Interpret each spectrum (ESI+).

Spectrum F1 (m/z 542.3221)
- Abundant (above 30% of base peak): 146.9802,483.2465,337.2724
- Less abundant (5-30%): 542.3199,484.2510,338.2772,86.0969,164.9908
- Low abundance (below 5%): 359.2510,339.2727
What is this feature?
Ion C26H50NNaO7P+, likely [M+Na]+ of C26H50NO7P; structure open. tR 6.7 min.
Fragment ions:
86.0969 C5H12N+
146.9802 C2H5NaO4P+
164.9908 C2H7NaO5P+
483.2465 C23H41NaO7P+ loss of C3H9N
542.3199 C26H50NNaO7P+ precursor

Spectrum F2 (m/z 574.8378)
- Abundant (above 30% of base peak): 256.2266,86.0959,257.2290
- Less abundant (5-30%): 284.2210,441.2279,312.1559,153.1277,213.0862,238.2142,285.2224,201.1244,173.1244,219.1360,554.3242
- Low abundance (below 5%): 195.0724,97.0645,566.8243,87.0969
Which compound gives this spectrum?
Low-mass fragments fit 153.1277 C10H17O+, 86.0959 C5H12N+. Commonly read as 86.0959 (leucine or isoleucine immonium), though other structures fit. No confident formula. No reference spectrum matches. tR 8.0 min.

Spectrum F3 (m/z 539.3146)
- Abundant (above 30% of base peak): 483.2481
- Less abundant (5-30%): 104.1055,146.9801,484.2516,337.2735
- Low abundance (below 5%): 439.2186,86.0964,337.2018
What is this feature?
Precursor loses C4H8 to 483.2481. Low-mass fragments fit 104.1055 C5H14NO+. Commonly read as 104.1055 (choline), though other structures fit. No confident formula. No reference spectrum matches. tR 6.8 min.

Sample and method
Source given for the study: food metagenome
MS platform: maXis
Study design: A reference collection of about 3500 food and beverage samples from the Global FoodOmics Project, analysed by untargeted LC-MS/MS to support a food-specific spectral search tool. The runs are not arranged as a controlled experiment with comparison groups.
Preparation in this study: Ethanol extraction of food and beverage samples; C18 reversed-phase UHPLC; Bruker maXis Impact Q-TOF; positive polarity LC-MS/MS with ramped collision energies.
Material: food and beverage
Extract: ethanol
Method: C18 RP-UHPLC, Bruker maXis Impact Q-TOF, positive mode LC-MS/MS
Title: Global Foodomics dataset 3500
Tags: food
Accession: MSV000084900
